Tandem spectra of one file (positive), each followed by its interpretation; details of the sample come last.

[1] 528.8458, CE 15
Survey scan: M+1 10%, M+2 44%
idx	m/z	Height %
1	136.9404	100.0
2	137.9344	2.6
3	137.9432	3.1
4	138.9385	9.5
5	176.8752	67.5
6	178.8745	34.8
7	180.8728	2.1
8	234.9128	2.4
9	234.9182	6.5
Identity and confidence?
Reads as inorganic or metal-containing ion. It comes off at 9.8 min.

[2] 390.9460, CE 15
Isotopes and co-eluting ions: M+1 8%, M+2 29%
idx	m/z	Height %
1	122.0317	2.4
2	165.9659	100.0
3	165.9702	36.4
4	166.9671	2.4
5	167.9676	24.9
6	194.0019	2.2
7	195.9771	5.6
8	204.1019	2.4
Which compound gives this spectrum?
Reads as inorganic or metal-containing ion. It comes off at 9.7 min.

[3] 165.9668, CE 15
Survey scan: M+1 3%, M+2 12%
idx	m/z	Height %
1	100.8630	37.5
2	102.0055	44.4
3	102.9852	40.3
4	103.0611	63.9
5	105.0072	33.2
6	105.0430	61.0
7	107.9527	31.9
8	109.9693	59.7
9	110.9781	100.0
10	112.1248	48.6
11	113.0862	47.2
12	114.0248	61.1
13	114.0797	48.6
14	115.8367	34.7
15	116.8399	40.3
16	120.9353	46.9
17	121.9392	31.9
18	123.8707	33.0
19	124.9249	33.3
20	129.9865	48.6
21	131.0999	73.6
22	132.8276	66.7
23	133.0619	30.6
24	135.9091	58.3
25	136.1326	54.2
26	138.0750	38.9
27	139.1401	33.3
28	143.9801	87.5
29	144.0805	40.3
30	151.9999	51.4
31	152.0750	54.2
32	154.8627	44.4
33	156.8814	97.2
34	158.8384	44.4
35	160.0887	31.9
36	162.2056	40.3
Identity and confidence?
No formula scored well. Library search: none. It comes off at 9.6 min.

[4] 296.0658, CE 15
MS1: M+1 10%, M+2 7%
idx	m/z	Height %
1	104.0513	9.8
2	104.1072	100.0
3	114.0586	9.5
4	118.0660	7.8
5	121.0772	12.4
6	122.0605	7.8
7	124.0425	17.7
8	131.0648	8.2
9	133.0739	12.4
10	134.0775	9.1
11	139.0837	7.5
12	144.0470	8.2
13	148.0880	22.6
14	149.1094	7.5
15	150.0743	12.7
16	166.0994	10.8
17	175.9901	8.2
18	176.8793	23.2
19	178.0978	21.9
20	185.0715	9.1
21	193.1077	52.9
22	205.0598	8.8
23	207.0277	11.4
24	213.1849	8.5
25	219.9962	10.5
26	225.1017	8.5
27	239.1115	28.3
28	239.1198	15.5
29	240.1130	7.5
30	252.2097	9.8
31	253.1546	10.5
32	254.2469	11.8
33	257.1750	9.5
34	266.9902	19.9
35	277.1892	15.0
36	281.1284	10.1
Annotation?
Small ions: 122.0605 C7H8NO+, 118.0660 C8H8N+, 104.1072 C5H14NO+. Commonly read as 104.1072 (choline), though other structures fit. No formula scored well. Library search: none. It comes off at 10.0 min.

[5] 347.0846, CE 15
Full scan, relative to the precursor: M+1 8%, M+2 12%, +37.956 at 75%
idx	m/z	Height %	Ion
1	112.0416	3.6
2	119.0376	6.0
3	119.0867	3.3
4	120.0788	3.8
5	121.9012	4.1
6	122.0649	4.0
7	128.0717	2.9
8	133.0620	3.4
9	136.0617	100.0	C5H6N5+
10	137.0649	8.3
11	149.9562	3.3
12	151.0738	10.3
13	152.0780	5.7
14	159.1031	5.1
15	161.1337	5.7
16	162.1109	2.7
17	169.8263	3.8
18	172.1110	3.3
19	176.8776	6.4
20	178.8743	4.0
21	212.2070	2.7
22	217.1109	4.8
23	217.1367	8.3
24	219.1315	2.7
25	223.0737	4.1
26	255.2420	3.8
27	257.9133	5.8
28	261.0578	4.1
29	261.1613	10.0
30	265.1161	4.0
31	286.1609	4.6
32	303.9516	4.1
33	328.0793	3.4
34	328.9714	5.7
35	329.2488	3.8
36	347.0882	3.8	C10H16N6O6P+ precursor
Identity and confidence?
Best ion formula, uncertain: C10H16N6O6P+. It comes off at 9.9 min.

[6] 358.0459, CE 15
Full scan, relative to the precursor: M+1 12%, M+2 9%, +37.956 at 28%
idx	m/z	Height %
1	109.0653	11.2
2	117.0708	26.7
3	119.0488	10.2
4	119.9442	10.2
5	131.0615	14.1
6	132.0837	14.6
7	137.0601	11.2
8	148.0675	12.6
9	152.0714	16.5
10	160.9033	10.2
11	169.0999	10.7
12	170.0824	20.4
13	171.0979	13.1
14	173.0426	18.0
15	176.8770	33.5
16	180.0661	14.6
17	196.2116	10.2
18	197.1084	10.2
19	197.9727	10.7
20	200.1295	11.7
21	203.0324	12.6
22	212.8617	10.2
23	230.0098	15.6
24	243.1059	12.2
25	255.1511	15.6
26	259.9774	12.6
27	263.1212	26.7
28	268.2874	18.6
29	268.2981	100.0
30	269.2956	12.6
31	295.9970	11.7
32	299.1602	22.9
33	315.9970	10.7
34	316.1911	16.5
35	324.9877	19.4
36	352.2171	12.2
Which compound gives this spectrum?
Small ions: 152.0714 C8H10NO2+, 117.0708 C9H9+, 109.0653 C7H9O+. No formula scored well. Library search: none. It comes off at 9.9 min.

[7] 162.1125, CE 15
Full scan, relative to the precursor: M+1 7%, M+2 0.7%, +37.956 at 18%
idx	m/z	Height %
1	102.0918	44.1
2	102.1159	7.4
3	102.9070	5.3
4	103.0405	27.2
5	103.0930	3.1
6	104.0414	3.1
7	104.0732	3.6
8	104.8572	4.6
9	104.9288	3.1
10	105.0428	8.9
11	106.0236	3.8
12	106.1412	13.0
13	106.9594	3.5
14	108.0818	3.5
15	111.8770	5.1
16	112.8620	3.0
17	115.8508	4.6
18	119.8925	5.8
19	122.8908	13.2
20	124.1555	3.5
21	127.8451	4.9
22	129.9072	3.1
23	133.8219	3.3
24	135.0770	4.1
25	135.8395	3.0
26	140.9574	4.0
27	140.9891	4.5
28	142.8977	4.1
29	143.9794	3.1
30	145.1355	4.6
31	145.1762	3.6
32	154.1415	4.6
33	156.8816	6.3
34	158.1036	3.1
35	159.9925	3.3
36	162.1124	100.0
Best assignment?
The ion is C7H16NO3+. A better scan would help confirm this. It comes off at 9.7 min.

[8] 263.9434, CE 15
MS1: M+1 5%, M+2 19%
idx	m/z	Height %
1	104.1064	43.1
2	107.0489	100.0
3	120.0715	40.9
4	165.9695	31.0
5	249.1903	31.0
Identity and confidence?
Best ion formula, uncertain: C4H5NNaO7P2+. A better scan would help confirm this. Some main peaks are unassigned, so the spectrum may be mixed. It comes off at 9.7 min.

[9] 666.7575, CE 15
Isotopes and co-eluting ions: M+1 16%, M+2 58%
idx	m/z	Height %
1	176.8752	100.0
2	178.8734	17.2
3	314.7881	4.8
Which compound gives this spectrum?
Reads as inorganic or metal-containing ion. It comes off at 9.8 min.

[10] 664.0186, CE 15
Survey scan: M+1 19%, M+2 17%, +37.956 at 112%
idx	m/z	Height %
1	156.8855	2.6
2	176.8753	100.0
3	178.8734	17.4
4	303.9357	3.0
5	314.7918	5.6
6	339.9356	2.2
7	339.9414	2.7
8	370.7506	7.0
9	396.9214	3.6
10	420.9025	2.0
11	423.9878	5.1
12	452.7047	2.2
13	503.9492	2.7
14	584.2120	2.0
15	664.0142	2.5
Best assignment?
Reads as inorganic or metal-containing ion. It comes off at 9.8 min.

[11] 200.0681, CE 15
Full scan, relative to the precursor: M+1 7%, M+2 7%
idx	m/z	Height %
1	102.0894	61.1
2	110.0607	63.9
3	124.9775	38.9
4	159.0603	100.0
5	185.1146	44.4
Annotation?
The ion is C7H15KNO3+. This ion alone may not settle the call. Some main peaks are unassigned, so the spectrum may be mixed. It comes off at 9.8 min.

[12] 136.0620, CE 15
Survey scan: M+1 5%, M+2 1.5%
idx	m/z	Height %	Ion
1	119.0347	100.0	C5H3N4+ loss of NH3
2	119.2108	27.5
Best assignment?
The ion is C5H6N5+. A better scan would help confirm this. It comes off at 10.0 min.

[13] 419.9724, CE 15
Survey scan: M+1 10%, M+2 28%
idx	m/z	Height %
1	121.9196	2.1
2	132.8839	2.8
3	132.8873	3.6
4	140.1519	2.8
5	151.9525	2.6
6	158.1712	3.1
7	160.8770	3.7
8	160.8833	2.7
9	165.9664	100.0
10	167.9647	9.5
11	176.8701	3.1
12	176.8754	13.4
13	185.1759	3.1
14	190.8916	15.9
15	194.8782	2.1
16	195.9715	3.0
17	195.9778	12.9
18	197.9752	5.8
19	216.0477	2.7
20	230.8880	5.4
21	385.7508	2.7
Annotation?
Reads as inorganic or metal-containing ion. A better scan would help confirm this. It comes off at 9.7 min.

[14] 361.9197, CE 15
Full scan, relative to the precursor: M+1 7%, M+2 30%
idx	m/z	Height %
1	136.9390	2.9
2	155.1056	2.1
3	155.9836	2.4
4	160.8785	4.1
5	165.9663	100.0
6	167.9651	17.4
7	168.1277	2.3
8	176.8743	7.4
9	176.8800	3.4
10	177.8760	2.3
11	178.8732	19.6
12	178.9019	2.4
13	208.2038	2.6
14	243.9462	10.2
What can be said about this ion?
Reads as inorganic or metal-containing ion. It comes off at 9.6 min.

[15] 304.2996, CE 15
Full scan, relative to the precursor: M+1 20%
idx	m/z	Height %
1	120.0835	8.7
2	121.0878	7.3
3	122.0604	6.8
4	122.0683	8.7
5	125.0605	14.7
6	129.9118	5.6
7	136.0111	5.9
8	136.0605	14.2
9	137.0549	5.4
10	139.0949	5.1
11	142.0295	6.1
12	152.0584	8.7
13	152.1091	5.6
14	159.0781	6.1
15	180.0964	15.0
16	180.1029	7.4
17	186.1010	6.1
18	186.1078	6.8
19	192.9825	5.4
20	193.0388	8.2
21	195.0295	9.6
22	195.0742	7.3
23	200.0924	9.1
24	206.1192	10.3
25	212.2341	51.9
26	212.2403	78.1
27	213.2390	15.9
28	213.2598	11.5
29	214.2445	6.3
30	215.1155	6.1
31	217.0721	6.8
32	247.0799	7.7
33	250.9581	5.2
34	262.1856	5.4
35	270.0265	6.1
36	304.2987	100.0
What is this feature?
No formula scored well. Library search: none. It comes off at 10.0 min.

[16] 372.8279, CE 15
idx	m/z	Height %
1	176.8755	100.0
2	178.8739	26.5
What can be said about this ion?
Reads as inorganic or metal-containing ion. It comes off at 9.7 min.

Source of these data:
Mass spectrometer: Waters SYNAPT G2-S
